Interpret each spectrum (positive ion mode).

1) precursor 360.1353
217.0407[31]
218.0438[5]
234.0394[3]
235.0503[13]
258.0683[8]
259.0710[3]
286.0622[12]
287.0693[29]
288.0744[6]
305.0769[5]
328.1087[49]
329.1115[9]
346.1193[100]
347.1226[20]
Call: Likely rabeprazole, COCCCOc1ccnc(C[S+]([O-])c2nc3ccccc3[nH]2)c1C (C18H21N3O3S, [M+H]+). Likely class: Benzimidazoles. This scan alone may not settle the call. Retention time: 3.4 min.
Peak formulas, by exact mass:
346.1193 = C17H20N3O3S+
328.1087 = C17H18N3O2S+
287.0693 = C16H15O3S+
286.0622 = C14H12N3O2S+ (piece *Oc1ccnc(C[S+]([O-])c2nc3ccccc3[nH]2)c1C)
258.0683 = C13H12N3OS+
235.0503 = C11H11N2O2S+
217.0407 = C11H9N2OS+
Ranked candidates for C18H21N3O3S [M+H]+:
rabeprazole, COCCCOc1ccnc(C[S+]([O-])c2nc3ccccc3[nH]2)c1C (85%)
something else (15%)

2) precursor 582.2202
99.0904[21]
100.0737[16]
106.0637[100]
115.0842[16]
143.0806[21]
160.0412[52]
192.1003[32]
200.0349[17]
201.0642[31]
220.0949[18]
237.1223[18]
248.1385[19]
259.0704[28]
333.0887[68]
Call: Likely formula C25H35N5O9S ([M+H]+, ion C25H36N5O9S+). Retention time: 3.7 min.
Peak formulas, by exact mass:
237.1223 = C12H17N2O3+
220.0949 = C12H14NO3+
192.1003 = C11H14NO2+
160.0412 = C6H10NO2S+
143.0806 = C6H11N2O2+
106.0637 = C7H8N+
99.0904 = C5H11N2+
Ranked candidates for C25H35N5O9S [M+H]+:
CCOC(=O)C(NC(=O)C(NC(=O)NCCN(CC)C(=O)C(=O)O)c1ccccc1)C1NC(C(=O)O)C(C)(C)S1 (in silico) (15%)
something else (85%)

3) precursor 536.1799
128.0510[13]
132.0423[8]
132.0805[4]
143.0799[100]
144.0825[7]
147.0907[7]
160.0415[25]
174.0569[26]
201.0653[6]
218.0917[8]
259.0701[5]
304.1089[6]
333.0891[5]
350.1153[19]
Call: Tentatively CCN1CCN(C(=O)NC(C(=O)NC(C(=O)O)C2NC(C(=O)O)C(C)(C)S2)c2ccccc2)C(=O)C1=O or a related isomer (C23H29N5O8S, [M+H]+). Likely class: Carboxylic acids and derivatives. Retention time: 3.7 min.
Peak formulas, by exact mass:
218.0917 = C11H12N3O2+
174.0569 = C7H12NO2S+
160.0415 = C6H10NO2S+
147.0907 = C9H11N2+
143.0799 = C6H11N2O2+
132.0805 = C9H10N+
128.0510 = C6H10NS+
Ranked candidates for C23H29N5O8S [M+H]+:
CCN1CCN(C(=O)NC(C(=O)NC(C(=O)O)C2NC(C(=O)O)C(C)(C)S2)c2ccccc2)C(=O)C1=O (69%)
something else (31%)

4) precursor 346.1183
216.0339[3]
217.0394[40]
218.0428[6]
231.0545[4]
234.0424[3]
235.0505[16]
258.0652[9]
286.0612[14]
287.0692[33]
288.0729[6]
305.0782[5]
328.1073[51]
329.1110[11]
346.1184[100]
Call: Likely 3-oxociprofloxacin, O=C1CN(c2cc3c(cc2F)c(=O)c(C(=O)O)cn3C2CC2)CCN1 (C17H16FN3O4, [M+H]+). Likely class: Quinolines and derivatives. Retention time: 3.7 min.
Peak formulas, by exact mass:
346.1184 = C17H17FN3O4+ (precursor)
328.1073 = C17H15FN3O3+
287.0692 = C16H12FO4+
286.0612 = C14H9FN3O3+
Ranked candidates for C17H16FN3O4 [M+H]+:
3-oxociprofloxacin, O=C1CN(c2cc3c(cc2F)c(=O)c(C(=O)O)cn3C2CC2)CCN1 (71%)
something else (29%)

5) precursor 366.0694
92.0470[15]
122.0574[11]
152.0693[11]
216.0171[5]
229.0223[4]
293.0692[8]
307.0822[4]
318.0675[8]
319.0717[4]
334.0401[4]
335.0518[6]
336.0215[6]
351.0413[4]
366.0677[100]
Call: Composition C16H14F2N3O3S+; not identified further. Likely class: Benzimidazoles. Retention time: 3.8 min.
Peak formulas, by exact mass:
366.0677 = C16H14F2N3O3S+ (precursor)
336.0215 = C14H8F2N3O3S+
334.0401 = C15H10F2N3O2S+
318.0675 = C15H10F2N3O3+
293.0692 = C14H11F2N2O3+
122.0574 = C7H8NO+
Ranked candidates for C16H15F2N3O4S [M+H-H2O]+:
Pantoprazole, COc1ccnc(CS(=O)c2nc3cc(OC(F)F)ccc3[nH]2)c1OC (30%)
something else (70%)

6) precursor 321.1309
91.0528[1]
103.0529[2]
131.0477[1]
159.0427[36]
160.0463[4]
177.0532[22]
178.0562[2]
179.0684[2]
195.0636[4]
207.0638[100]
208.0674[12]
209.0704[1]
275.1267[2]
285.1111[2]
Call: [M+H]+ of C17H20O6; probably mycophenolic acid, COc1c(C)c2c(c(O)c1CC=C(C)CCC(=O)O)C(=O)OC2 or a near isomer. Likely class: Isocoumarans. Retention time: 3.8 min.
Peak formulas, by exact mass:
207.0638 = C11H11O4+
195.0636 = C10H11O4+
177.0532 = C10H9O3+
159.0427 = C10H7O2+
Ranked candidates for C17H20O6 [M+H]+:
mycophenolic acid, COc1c(C)c2c(c(O)c1CC=C(C)CCC(=O)O)C(=O)OC2 (41%)
something else (59%)

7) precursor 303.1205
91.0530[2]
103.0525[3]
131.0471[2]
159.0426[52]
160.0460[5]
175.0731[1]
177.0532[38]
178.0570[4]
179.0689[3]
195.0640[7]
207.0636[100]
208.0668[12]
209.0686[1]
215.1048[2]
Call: Tentatively mycophenolic acid, COc1c(C)c2c(c(O)c1CC=C(C)CCC(=O)O)C(=O)OC2 (C17H20O6, [M+H-H2O]+). Likely class: Isocoumarans. Retention time: 3.8 min.
Peak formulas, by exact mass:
207.0636 = C11H11O4+
195.0640 = C10H11O4+
177.0532 = C10H9O3+
159.0426 = C10H7O2+
Ranked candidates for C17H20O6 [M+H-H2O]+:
mycophenolic acid, COc1c(C)c2c(c(O)c1CC=C(C)CCC(=O)O)C(=O)OC2 (55%)
COc1c(C)c2c(c(O)c1CC=C(C)CCC(=O)O)CC(=O)O2 (3%)
something else (42%)

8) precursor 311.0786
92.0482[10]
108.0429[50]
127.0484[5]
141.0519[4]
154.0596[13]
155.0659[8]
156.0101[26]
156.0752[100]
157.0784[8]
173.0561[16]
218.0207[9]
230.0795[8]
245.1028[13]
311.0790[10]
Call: Likely Sulfadimethoxine, COc1cc(NS(=O)(=O)c2ccc(N)cc2)nc(OC)n1 (C12H14N4O4S, [M+H]+). Likely class: Benzene and substituted derivatives. Retention time: 3.8 min.
Peak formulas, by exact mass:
311.0790 = C12H15N4O4S+ (precursor)
245.1028 = C12H13N4O2+
173.0561 = C6H9N2O4+
156.0752 = C6H10N3O2+ (piece *Nc1cc(OC)nc(OC)n1)
156.0101 = C6H6NO2S+ (piece *S(=O)(=O)c1ccc(N)cc1)
154.0596 = C6H8N3O2+ (piece *Nc1cc(OC)nc(OC)n1)
127.0484 = C5H7N2O2+
108.0429 = C6H6NO+
92.0482 = C6H6N+ (piece *c1ccc(N)cc1)
Ranked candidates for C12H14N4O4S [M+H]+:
Sulfadimethoxine, COc1cc(NS(=O)(=O)c2ccc(N)cc2)nc(OC)n1 (78%)
sulphamoprine, COc1cc(OC)nc(NS(=O)(=O)c2ccc(N)cc2)n1 (9%)
Sulfadoxine, COc1ncnc(NS(=O)(=O)c2ccc(N)cc2)c1OC (5%)
something else (8%)

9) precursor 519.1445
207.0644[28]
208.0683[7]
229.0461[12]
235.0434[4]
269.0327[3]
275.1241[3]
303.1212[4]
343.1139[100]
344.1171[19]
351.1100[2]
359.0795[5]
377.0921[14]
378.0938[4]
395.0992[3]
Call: [M+Na]+ of C23H28O12; probably mycophenolic acid acyl glucuronide, COc1c(C)c2c(c(O)c1CC=C(C)CCC(=O)OC1OC(C(=O)O)C(O)C(O)C1O)C(=O)OC2 or a near isomer. Likely class: Organooxygen compounds. Retention time: 3.8 min.
Peak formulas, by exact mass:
343.1139 = C17H20NaO6+
207.0644 = C11H11O4+
Ranked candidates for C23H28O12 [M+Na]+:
mycophenolic acid acyl glucuronide, COc1c(C)c2c(c(O)c1CC=C(C)CCC(=O)OC1OC(C(=O)O)C(O)C(O)C1O)C(=O)OC2 (73%)
mycophenolic acid glucuronide, COc1c(C)c2c(c(OC3OC(C(=O)O)C(O)C(O)C3O)c1CC=C(C)CCC(=O)O)C(=O)OC2 (11%)
something else (16%)

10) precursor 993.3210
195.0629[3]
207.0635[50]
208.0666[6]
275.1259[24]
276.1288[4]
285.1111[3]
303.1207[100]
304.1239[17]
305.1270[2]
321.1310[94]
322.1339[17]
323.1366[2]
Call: Tentatively mycophenolic acid acyl glucuronide, COc1c(C)c2c(c(O)c1CC=C(C)CCC(=O)OC1OC(C(=O)O)C(O)C(O)C1O)C(=O)OC2 or a related isomer (C23H28O12, [2M+H]+). Likely class: Organooxygen compounds. This ion alone may not settle the call. Retention time: 3.8 min.
Peak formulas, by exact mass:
321.1310 = C17H21O6+
303.1207 = C17H19O5+
275.1259 = C16H19O4+
207.0635 = C11H11O4+

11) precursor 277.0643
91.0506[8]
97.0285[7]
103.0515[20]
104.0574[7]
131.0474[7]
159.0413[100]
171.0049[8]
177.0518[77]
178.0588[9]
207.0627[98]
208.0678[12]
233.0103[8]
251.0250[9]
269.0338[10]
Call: Likely metal adduct ion. Retention time: 3.9 min.

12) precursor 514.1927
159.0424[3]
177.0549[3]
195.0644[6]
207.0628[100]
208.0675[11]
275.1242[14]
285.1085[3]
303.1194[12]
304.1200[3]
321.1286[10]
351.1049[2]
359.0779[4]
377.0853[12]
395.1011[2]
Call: Tentatively mycophenolic acid acyl glucuronide, COc1c(C)c2c(c(O)c1CC=C(C)CCC(=O)OC1OC(C(=O)O)C(O)C(O)C1O)C(=O)OC2 or a related isomer (C23H28O12, [M+NH4]+). Likely class: Organooxygen compounds. Retention time: 3.9 min.
Peak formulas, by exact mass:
321.1286 = C17H21O6+
303.1194 = C17H19O5+
275.1242 = C16H19O4+
207.0628 = C11H11O4+
195.0644 = C10H11O4+
Ranked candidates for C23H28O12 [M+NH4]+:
mycophenolic acid acyl glucuronide, COc1c(C)c2c(c(O)c1CC=C(C)CCC(=O)OC1OC(C(=O)O)C(O)C(O)C1O)C(=O)OC2 (69%)
mycophenolic acid glucuronide, COc1c(C)c2c(c(OC3OC(C(=O)O)C(O)C(O)C3O)c1CC=C(C)CCC(=O)O)C(=O)OC2 (14%)
something else (17%)

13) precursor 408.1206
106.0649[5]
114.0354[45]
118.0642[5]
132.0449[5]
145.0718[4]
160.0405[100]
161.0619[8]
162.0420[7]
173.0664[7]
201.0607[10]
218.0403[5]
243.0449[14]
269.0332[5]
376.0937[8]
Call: Best ion formula, uncertain: C18H22N3O6S+. This scan alone may not settle the call. Retention time: 4.0 min.
Peak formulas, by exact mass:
376.0937 = C17H18N3O5S+
161.0619 = C7H13O2S+
160.0405 = C6H10NO2S+
132.0449 = C8H6NO+
118.0642 = C8H8N+
114.0354 = C5H8NS+
106.0649 = C7H8N+

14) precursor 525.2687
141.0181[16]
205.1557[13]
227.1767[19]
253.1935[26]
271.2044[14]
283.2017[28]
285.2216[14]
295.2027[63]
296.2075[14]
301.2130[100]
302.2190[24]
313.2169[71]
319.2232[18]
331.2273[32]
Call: Likely formula C27H40O10 ([M+H]+, ion C27H41O10+). Likely class: Steroids and steroid derivatives. Retention time: 4.1 min.
Peak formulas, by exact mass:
331.2273 = C21H31O3+
319.2232 = C20H31O3+
313.2169 = C21H29O2+
301.2130 = C20H29O2+
295.2027 = C21H27O+
285.2216 = C20H29O+
283.2017 = C20H27O+
271.2044 = C19H27O+
253.1935 = C19H25+
227.1767 = C17H23+
205.1557 = C14H21O+
141.0181 = C6H5O4+
Ranked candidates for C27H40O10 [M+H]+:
CC12CC(=O)C3C(CCC4CC(O)CCC43C)C1CCC2C(=O)COC1OC(C(=O)O)C(O)C(O)C1O (8%)
CC12CC(=O)C3C(CCC4CC(OC5OC(C(=O)O)C(O)C(O)C5O)CCC43C)C1CCC2C(=O)CO (7%)
CC12CCC(=O)CC1CCC1C2CCC2(C)C1CCC2(O)C(=O)COC1OC(C(=O)O)C(O)C(O)C1O (in silico) (3%)
something else (82%)

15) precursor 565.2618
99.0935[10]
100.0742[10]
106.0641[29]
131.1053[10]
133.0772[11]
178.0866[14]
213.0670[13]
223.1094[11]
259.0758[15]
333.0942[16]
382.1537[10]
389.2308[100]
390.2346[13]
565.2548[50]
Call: Best ion formula, uncertain: C27H42NaO11+. This scan alone may not settle the call. Retention time: 4.1 min.
Peak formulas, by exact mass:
565.2548 = C27H42NaO11+ (precursor)
333.0942 = C15H18NaO7+
131.1053 = C7H15O2+

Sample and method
Organism: Homo sapiens
MS platform: maXis
Sample: material: plasma
Dataset: S aureus infection biomarkers
Keywords: GNPS, Metabolomics, plasma, human
MassIVE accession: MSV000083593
